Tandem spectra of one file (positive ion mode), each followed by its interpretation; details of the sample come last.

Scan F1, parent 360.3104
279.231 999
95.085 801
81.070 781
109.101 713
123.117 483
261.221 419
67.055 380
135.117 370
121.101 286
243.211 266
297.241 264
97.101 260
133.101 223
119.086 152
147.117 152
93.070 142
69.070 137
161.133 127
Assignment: Ion C20H42NO4+, likely [M+NH4]+ of C20H38O4; structure open. Elutes at 279 s.
Fragment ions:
67.055 C5H7+
69.070 C5H9+
81.070 C6H9+
93.070 C7H9+
95.085 C7H11+
97.101 C7H13+
109.101 C8H13+
119.086 C9H11+
121.101 C9H13+
123.117 C9H15+
133.101 C10H13+
135.117 C10H15+
147.117 C11H15+
161.133 C12H17+ (C8H25NO4 lost)
243.211 C18H27+ (C2H15NO4 lost)
261.221 C18H29O+ (C2H13NO3 lost)
279.231 C18H31O2+ (C2H11NO2 lost)
297.241 C18H33O3+ (C2H9NO lost)

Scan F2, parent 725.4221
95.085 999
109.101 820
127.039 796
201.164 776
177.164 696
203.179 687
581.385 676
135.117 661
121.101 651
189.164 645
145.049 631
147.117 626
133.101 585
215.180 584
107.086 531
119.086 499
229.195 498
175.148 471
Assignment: Tentative formulas, best first: C42H61O10+ (100% of fragment height); C37H61N2O12+ (100% of fragment height); C40H62NaO10+ (100% of fragment height). Fragments with one fitting formula: 147.117 C11H15+, 135.117 C10H15+, 133.101 C10H13+, 127.039 C6H7O3+, 121.101 C9H13+, 119.086 C9H11+, 109.101 C8H13+, 107.086 C8H11+, 95.085 C7H11+. Elutes at 280 s.

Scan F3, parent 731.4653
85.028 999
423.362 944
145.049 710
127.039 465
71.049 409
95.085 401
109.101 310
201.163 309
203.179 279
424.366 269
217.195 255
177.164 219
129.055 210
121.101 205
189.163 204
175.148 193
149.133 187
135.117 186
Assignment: Tentative formulas, best first: C49H63O5+ (95% of fragment height). Fragments with one fitting formula: 149.133 C11H17+, 135.117 C10H15+, 129.055 C6H9O3+, 127.039 C6H7O3+, 121.101 C9H13+, 109.101 C8H13+, 95.085 C7H11+, 85.028 C4H5O2+, 71.049 C4H7O+. Elutes at 281 s.

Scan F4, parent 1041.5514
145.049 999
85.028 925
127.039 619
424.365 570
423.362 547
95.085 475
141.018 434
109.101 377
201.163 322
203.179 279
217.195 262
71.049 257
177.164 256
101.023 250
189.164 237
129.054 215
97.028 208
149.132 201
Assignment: Fragments with one fitting formula: 149.132 C11H17+, 109.101 C8H13+, 101.023 C4H5O3+, 95.085 C7H11+, 85.028 C4H5O2+, 71.049 C4H7O+. Elutes at 282 s.

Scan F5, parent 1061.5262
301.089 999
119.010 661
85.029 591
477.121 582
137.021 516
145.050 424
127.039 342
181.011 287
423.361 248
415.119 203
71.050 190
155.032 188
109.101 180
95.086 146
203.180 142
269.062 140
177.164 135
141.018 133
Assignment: Tentatively 3-Rha(1-2)Ara(1-2)GluA-22-DDMP Soyasaponenol B (NMR), CC1=C(O)C(=O)CC(OC2CC(C)(C)CC3C4=CCC5C6(C)CCC(OC7OC(C(=O)O)C(O)C(O)C7OC7OCC(O)C(O)C7OC7OC(C)C(O)C(O)C7O)C(C)(CO)C6CCC5(C)C4(C)CCC23C)O1 or a related isomer (C53H82O20, [M+Na]+). Class: Organooxygen compounds. Elutes at 283 s.
Fragment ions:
71.050 C4H7O+
85.029 C4H5O2+
95.086 C7H11+
109.101 C8H13+
119.010 C5H4NaO2+
127.039 C6H7O3+
137.021 C5H6NaO3+
141.018 C6H5O4+
145.050 C6H9O4+
155.032 C5H8NaO4+
177.164 C13H21+
181.011 C6H6NaO5+
203.180 C15H23+
269.062 C10H14NaO7+
301.089 C11H18NaO8+
477.121 C17H26NaO14+
Structure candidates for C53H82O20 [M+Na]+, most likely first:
3-Rha(1-2)Ara(1-2)GluA-22-DDMP Soyasaponenol B (NMR), CC1=C(O)C(=O)CC(OC2CC(C)(C)CC3C4=CCC5C6(C)CCC(OC7OC(C(=O)O)C(O)C(O)C7OC7OCC(O)C(O)C7OC7OC(C)C(O)C(O)C7O)C(C)(CO)C6CCC5(C)C4(C)CCC23C)O1, p=52%
not listed, p=48%

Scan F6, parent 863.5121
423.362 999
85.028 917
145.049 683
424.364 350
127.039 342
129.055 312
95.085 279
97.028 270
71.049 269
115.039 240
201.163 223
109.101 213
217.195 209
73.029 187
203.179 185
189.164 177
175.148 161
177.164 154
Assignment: Fragments with one fitting formula: 129.055 C6H9O3+, 127.039 C6H7O3+, 115.039 C5H7O3+, 109.101 C8H13+, 97.028 C5H5O2+, 95.085 C7H11+, 85.028 C4H5O2+, 73.029 C3H5O2+, 71.049 C4H7O+. Elutes at 283 s.

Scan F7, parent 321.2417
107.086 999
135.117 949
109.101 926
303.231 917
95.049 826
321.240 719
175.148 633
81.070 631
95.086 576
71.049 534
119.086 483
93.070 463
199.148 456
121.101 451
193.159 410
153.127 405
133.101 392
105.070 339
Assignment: Losses from the precursor: H2O to 303.231. Fragments with one fitting formula: 135.117 C10H15+, 133.101 C10H13+, 121.101 C9H13+, 119.086 C9H11+, 109.101 C8H13+, 107.086 C8H11+, 105.070 C8H9+, 95.086 C7H11+, 95.049 C6H7O+, 93.070 C7H9+, 81.070 C6H9+, 71.049 C4H7O+. Elutes at 284 s.

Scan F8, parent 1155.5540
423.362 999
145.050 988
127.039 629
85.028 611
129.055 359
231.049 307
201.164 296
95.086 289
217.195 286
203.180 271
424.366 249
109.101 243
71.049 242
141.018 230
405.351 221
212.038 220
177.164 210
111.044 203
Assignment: Best ion formula, uncertain: C55H88NaO24+. Another ion of the same compound would help confirm this. Elutes at 284 s.
Fragment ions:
71.049 C4H7O+
85.028 C4H5O2+
95.086 C7H11+
109.101 C8H13+
111.044 C6H7O2+
127.039 C6H7O3+
129.055 C6H9O3+
141.018 C6H5O4+
145.050 C6H9O4+
177.164 C13H21+
201.164 C15H21+
203.180 C15H23+
217.195 C16H25+
231.049 C9H11O7+

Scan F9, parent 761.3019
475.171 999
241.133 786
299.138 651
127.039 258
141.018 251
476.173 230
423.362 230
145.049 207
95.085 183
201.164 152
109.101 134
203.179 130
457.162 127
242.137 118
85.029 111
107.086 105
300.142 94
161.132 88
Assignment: Best ion formula, uncertain: C39H45N4O12+. Elutes at 286 s.
Fragment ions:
85.029 C4H5O2+
95.085 C7H11+
107.086 C8H11+
109.101 C8H13+
127.039 C6H7O3+
141.018 C6H5O4+
145.049 C6H9O4+
161.132 C12H17+
201.164 C15H21+
203.179 C15H23+
241.133 C15H17N2O+
299.138 C17H19N2O3+
457.162 C23H25N2O8+
475.171 C23H27N2O9+

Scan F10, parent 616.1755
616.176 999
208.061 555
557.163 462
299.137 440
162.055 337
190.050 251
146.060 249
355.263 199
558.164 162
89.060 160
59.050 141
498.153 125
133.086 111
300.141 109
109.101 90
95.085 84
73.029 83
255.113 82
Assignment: Tentative formulas, best first: C28H30N3O13+ (90% of fragment height). Fragments with one fitting formula: 133.086 C6H13O3+, 109.101 C8H13+, 95.085 C7H11+, 89.060 C4H9O2+, 73.029 C3H5O2+, 59.050 C3H7O+. Elutes at 288 s.

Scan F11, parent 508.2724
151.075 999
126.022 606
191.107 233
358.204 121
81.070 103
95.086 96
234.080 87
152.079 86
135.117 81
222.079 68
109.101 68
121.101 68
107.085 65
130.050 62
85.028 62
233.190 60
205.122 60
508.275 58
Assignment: Ion C27H42NO6S+, likely [M+H]+ of C27H41NO6S; structure open. Elutes at 289 s.
Fragment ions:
81.070 C6H9+
85.028 C4H5O2+
95.086 C7H11+
107.085 C8H11+
109.101 C8H13+
121.101 C9H13+
126.022 C2H8NO3S+
130.050 C5H8NO3+
135.117 C10H15+
151.075 C9H11O2+
191.107 C12H15O2+
205.122 C13H17O2+
222.079 C8H16NO4S+
233.190 C16H25O+
234.080 C9H16NO4S+
358.204 C18H32NO4S+ (C9H10O2 lost)
508.275 C27H42NO6S+ (precursor)
Structure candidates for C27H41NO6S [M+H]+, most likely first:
CC(=CCCC1(C)CCc2cc(O)c(C)c(C)c2O1)CCC=C(C)CCC(=O)NCCS(=O)(=O)O (in silico), p=21%
not listed, p=79%

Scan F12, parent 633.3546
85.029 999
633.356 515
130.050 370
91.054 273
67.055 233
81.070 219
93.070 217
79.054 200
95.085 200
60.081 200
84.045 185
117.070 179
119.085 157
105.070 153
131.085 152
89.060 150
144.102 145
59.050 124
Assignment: Fragments with one fitting formula: 144.102 C7H14NO2+, 131.085 C10H11+, 130.050 C5H8NO3+, 119.085 C9H11+, 117.070 C9H9+, 105.070 C8H9+, 95.085 C7H11+, 93.070 C7H9+, 91.054 C7H7+, 89.060 C4H9O2+, 85.029 C4H5O2+, 84.045 C4H6NO+, 81.070 C6H9+, 79.054 C6H7+, 67.055 C5H7+, 60.081 C3H10N+, 59.050 C3H7O+. Elutes at 289 s.

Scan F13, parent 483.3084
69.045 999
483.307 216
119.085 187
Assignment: Best ion formula, uncertain: C28H44NaO5+. A better scan would help confirm this. Some main peaks are unassigned, so the spectrum may be mixed. Elutes at 289 s.

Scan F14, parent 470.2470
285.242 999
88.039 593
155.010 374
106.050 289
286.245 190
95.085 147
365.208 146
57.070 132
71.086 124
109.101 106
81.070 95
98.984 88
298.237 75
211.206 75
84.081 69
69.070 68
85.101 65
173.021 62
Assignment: Fragments with one fitting formula: 109.101 C8H13+, 106.050 C3H8NO3+, 95.085 C7H11+, 88.039 C3H6NO2+, 85.101 C6H13+, 84.081 C5H10N+, 81.070 C6H9+, 71.086 C5H11+, 69.070 C5H9+, 57.070 C4H9+. Elutes at 290 s.

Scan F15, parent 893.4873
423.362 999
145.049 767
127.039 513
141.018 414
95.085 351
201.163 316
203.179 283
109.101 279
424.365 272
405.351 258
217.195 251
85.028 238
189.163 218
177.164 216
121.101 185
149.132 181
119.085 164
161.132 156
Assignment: Best ion formula, uncertain: C47H73O16+. Elutes at 290 s.
Fragment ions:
85.028 C4H5O2+
95.085 C7H11+
109.101 C8H13+
119.085 C9H11+
121.101 C9H13+
127.039 C6H7O3+
141.018 C6H5O4+
145.049 C6H9O4+
149.132 C11H17+
161.132 C12H17+
177.164 C13H21+
189.163 C14H21+
201.163 C15H21+
203.179 C15H23+
217.195 C16H25+
405.351 C30H45+
423.362 C30H47O+

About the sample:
Sample origin: Mus musculus
Acquired on: Q Exactive
Study design: Untargeted metabolomics of mice exposed to sleep disruption.
Preparation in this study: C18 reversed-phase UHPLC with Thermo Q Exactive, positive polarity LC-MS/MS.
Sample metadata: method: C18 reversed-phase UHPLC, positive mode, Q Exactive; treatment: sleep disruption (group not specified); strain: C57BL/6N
Data set: ONR MouseStudy
